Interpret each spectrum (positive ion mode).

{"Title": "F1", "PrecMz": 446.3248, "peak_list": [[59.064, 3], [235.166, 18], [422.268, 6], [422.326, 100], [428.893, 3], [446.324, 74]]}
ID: Best ion formula, uncertain: C27H44NO4+. RT = 1.1 min

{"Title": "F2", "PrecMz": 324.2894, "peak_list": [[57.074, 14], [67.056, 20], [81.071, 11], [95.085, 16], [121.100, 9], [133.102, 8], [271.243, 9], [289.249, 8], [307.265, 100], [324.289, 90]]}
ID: Best ion formula, uncertain: C20H38NO2+. This scan alone may not settle the call. RT = 1.5 min

{"Title": "F3", "PrecMz": 468.3914, "peak_list": [[177.111, 17], [269.007, 18], [336.328, 26, "C22H42NO+"], [377.325, 100, "C21H45O5+ (C3H9NO2 lost)"], [394.355, 29], [407.338, 79, "C22H47O6+ (C2H7NO lost)"], [412.389, 44], [424.366, 48], [451.363, 41, "C24H51O7+ (NH3 lost)"], [468.386, 41, "C24H54NO7+ (precursor)"]]}
ID: Best ion formula, uncertain: C24H54NO7+. This scan alone may not settle the call. RT = 1.8 min

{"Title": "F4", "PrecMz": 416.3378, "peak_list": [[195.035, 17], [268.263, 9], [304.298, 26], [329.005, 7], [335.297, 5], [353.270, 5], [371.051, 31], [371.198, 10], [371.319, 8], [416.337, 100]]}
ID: Best ion formula, uncertain: C23H46NO5+. This scan alone may not settle the call. RT = 1.1 min

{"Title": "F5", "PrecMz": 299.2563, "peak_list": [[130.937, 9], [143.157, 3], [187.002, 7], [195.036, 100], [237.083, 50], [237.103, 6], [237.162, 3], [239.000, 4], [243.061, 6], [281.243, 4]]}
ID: Best ion formula, uncertain: C18H35O3+. This scan alone may not settle the call. Much of the strong signal is not assigned to this ion. RT = 1.0 min

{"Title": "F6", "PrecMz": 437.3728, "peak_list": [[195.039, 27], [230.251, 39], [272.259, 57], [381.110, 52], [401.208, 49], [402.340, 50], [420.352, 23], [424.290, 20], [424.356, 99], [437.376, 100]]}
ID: Best ion formula, uncertain: C26H49N2O3+. This scan alone may not settle the call. Much of the strong signal is not assigned to this ion. RT = 1.0 min

{"Title": "F7", "PrecMz": 544.3406, "peak_list": [[184.073, 73, "C5H15NO4P+"], [398.327, 20, "C23H44NO4+"], [526.330, 4, "C28H49NO6P+ (H2O lost)"], [544.340, 100, "C28H51NO7P+ (precursor)"]]}
ID: Likely the lipid LPC 20:4 (C28H50NO7P, [M+H]+). RT = 1.2 min

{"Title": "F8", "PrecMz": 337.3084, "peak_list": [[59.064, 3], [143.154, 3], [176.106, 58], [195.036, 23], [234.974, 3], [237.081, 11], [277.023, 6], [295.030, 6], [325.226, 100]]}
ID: Best ion formula, uncertain: C22H41O2+. May be an in-source fragment. Much of the strong signal is not assigned to this ion. RT = 1.3 min

{"Title": "F9", "PrecMz": 301.1422, "peak_list": [[149.023, 100, "C8H5O3+"], [205.086, 6, "C12H13O3+ (C4H9NaO lost)"], [258.996, 4], [279.092, 7], [279.160, 9], [284.223, 38], [301.141, 33, "C16H22NaO4+ (precursor)"]]}
ID: Best ion formula, uncertain: C16H22NaO4+. This scan alone may not settle the call. RT = 1.2 min.
Chance of each structure for C16H22O4 [M+Na]+: Dibutyl phthalate, CCCCOC(=O)c1ccccc1C(=O)OCCCC 0.30 | Diisobutyl phthalate, CC(C)COC(=O)c1ccccc1C(=O)OCC(C)C 0.04 | not listed 0.66

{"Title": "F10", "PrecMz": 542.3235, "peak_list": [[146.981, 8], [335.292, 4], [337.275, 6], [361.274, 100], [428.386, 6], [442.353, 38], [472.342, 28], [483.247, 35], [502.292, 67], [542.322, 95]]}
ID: Ranked ion formulas (unconfirmed): C26H50NNaO7P+, score 0.18. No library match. RT = 1.3 min

{"Title": "F11", "PrecMz": 363.3107, "peak_list": [[89.059, 4], [151.095, 13], [195.124, 4], [279.007, 4], [295.040, 4], [319.250, 5], [319.284, 100, "C18H39O4+ (C2H4O lost)"], [336.240, 5], [336.311, 19], [363.310, 14, "C20H43O5+ (precursor)"]]}
ID: Best ion formula, uncertain: C20H43O5+. May be an in-source fragment. RT = 1.6 min

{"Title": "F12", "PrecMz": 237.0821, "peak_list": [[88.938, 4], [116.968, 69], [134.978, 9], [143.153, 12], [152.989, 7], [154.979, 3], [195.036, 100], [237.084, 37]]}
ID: Likely calcium adduct ion: CaC8H21O3S+. RT = 1.0 min

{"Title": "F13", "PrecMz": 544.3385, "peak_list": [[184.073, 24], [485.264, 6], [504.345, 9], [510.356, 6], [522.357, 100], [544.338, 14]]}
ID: Composition C26H52NNaO7P+; not identified further. Much of the strong signal is not assigned to this ion. RT = 1.9 min

{"Title": "F14", "PrecMz": 520.3399, "peak_list": [[184.073, 75, "C5H15NO4P+"], [478.322, 28], [502.331, 4, "C26H49NO6P+ (H2O lost)"], [520.340, 100, "C26H51NO7P+ (precursor)"]]}
ID: Likely the lipid LPC 18:2 (C26H50NO7P, [M+H]+). RT = 1.2 min

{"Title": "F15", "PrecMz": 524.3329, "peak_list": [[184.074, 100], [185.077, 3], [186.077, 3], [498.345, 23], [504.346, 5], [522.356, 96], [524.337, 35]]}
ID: Likely formula C25H50NO8P ([M+H]+, ion C25H51NO8P+). RT = 1.6 min

{"Title": "F16", "PrecMz": 568.3395, "peak_list": [[184.073, 72, "C5H15NO4P+"], [544.341, 32], [550.328, 4, "C30H49NO6P+ (H2O lost)"], [568.340, 100, "C30H51NO7P+ (precursor)"]]}
ID: Tentatively the lipid LPC 22:6 (C30H50NO7P, [M+H]+). RT = 1.2 min

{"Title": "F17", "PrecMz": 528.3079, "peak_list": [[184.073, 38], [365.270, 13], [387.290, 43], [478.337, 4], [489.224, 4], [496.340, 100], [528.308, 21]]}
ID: Composition C27H47NO7P+; not identified further. RT = 1.5 min

{"Title": "F18", "PrecMz": 394.3527, "peak_list": [[89.060, 3], [133.088, 4], [195.121, 26], [232.983, 3], [274.971, 7], [293.005, 6], [319.300, 14], [336.327, 14], [377.326, 100, "C21H45O5+ (NH3 lost)"], [394.354, 18, "C21H48NO5+ (precursor)"]]}
ID: Likely formula C21H44O5 ([M+NH4]+, ion C21H48NO5+). This scan alone may not settle the call. RT = 1.8 min.
Chance of each structure for C21H44O5 [M+NH4]+: 2-[2-[2-(2-tridecoxyethoxy)ethoxy]ethoxy]ethanol, CCCCCCCCCCCCCOCCOCCOCCOCCO 0.25 | 2-[2-[2-[2-(11-methyldodecoxy)ethoxy]ethoxy]ethoxy]ethanol, CC(C)CCCCCCCCCCOCCOCCOCCOCCO 0.06 | not listed 0.69

{"Title": "F19", "PrecMz": 570.3535, "peak_list": [[184.073, 66, "C5H15NO4P+"], [413.270, 89, "C22H40NO4P+•"], [544.342, 14, "C28H51NO7P+ (C2H2 lost)"], [552.347, 4, "C30H51NO6P+ (H2O lost)"], [554.289, 49], [570.355, 100, "C30H53NO7P+ (precursor)"]]}
ID: Best ion formula, uncertain: C30H53NO7P+. This scan alone may not settle the call. RT = 1.3 min

{"Title": "F20", "PrecMz": 424.3609, "peak_list": [[195.126, 12], [269.004, 8], [311.014, 8], [319.299, 13], [336.331, 11], [377.327, 100, "C21H45O5+ (CH5NO lost)"], [394.350, 14], [407.338, 50, "C22H47O6+ (NH3 lost)"], [412.391, 40], [424.363, 30, "C22H50NO6+ (precursor)"]]}
ID: [M+NH4]+ of C22H46O6; a weak lead is Laureth-5, CCCCCCCCCCCCOCCOCCOCCOCCOCCO or something close to it. RT = 1.8 min.
Chance of each structure for C22H46O6 [M+NH4]+: Laureth-5, CCCCCCCCCCCCOCCOCCOCCOCCOCCO 0.67 | not listed 0.33

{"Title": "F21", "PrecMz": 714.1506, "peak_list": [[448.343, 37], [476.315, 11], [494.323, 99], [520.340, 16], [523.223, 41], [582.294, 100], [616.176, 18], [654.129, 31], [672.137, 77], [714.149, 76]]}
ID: Neutral losses: C2H4O2 to 654.129, H3PO4 to 616.176. No formula scored well. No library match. RT = 1.3 min

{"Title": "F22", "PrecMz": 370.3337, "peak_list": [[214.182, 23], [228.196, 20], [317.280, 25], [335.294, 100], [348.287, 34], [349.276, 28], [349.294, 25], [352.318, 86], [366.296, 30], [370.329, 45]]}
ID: No formula scored well. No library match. RT = 1.3 min

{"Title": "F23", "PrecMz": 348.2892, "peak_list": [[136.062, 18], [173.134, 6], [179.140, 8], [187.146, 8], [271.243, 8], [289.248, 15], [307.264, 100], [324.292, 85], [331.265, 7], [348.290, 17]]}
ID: Best ion formula, uncertain: C22H38NO2+. RT = 1.5 min

{"Title": "F24", "PrecMz": 336.3120, "peak_list": [[57.073, 10], [71.088, 8], [85.102, 5, "C6H13+"], [89.061, 8], [151.097, 55, "C6H15O4+"], [319.284, 100, "C18H39O4+ (NH3 lost)"], [336.315, 14]]}
ID: [M+NH4]+ of C18H38O4; a weak lead is Triethylene Glycol Monododecyl Ether, CCCCCCCCCCCCOCCOCCOCCO or something close to it. Likely class: Organooxygen compounds. RT = 1.6 min.
Chance of each structure for C18H38O4 [M+NH4]+: Triethylene Glycol Monododecyl Ether, CCCCCCCCCCCCOCCOCCOCCO 0.65 | 2-[2-[2-(10-methylundecoxy)ethoxy]ethoxy]ethanol, CC(C)CCCCCCCCCOCCOCCOCCO 0.07 | 2-[2-[2-(3-methylundecoxy)ethoxy]ethoxy]ethanol, CCCCCCCCC(C)CCOCCOCCOCCO 0.04 | 2-[2-[2-(9-methylundecoxy)ethoxy]ethoxy]ethanol, CCC(C)CCCCCCCCOCCOCCOCCO 0.04 | not listed 0.20

{"Title": "F25", "PrecMz": 518.3210, "peak_list": [[146.981, 7, "C2H5NaO4P+"], [195.035, 4], [291.233, 1], [313.275, 12, "C19H37O3+"], [359.207, 4], [459.248, 35, "C21H41NaO7P+ (C3H9N lost)"], [485.349, 14], [502.374, 23], [516.687, 1], [518.322, 100, "C24H50NNaO7P+ (precursor)"]]}
ID: Tentatively the lipid LPC 16:0 (C24H50NO7P, [M+Na]+). RT = 1.5 min

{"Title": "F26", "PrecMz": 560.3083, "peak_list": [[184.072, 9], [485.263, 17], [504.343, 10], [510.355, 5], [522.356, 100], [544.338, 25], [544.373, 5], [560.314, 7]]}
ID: Best ion formula, uncertain: C26H52KNO7P+. This ion alone may not settle the call. Much of the strong signal is not assigned to this ion. RT = 1.9 min

{"Title": "F27", "PrecMz": 530.2877, "peak_list": [[184.074, 16, "C5H15NO4P+"], [365.270, 11, "C22H37O4+"], [387.290, 69, "C25H39O3+"], [389.267, 50, "C24H37O4+"], [478.333, 6], [478.356, 4], [496.341, 100], [528.305, 33], [528.386, 8], [530.289, 34, "C26H45NO8P+ (precursor)"]]}
ID: Best ion formula, uncertain: C26H45NO8P+. This scan alone may not settle the call. RT = 1.5 min

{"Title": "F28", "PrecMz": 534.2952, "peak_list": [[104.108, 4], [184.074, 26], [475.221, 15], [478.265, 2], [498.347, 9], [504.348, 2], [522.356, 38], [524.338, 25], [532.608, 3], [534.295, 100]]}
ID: Best ion formula, uncertain: C24H50KNO7P+. RT = 1.7 min

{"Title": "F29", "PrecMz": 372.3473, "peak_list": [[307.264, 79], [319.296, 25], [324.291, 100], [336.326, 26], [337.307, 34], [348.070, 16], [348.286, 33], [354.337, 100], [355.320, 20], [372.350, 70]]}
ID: Composition C22H46NO3+; not identified further. RT = 1.5 min

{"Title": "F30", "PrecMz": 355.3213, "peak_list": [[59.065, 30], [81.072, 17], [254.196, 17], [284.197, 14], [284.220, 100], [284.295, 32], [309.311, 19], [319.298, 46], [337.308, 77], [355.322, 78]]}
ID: Best ion formula, uncertain: C22H43O3+. This scan alone may not settle the call. RT = 1.3 min

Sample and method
Species: Rattus norvegicus
Study design: Rats received bilateral rotator cuff tears of the supraspinatus muscle. Muscle lipidomes were profiled at 0, 10, 30 and 60 days after surgery to follow changes over time.
Preparation in this study: Lipid extraction from supraspinatus muscle.
Setting: right shoulder
Material: supraspinatus muscle
Health: rotator cuff tear
Time: 10 days after surgery
Project: Metabolomics Workbench ST000666 - GNPS - Rat Rotator Cuff Lipidomics
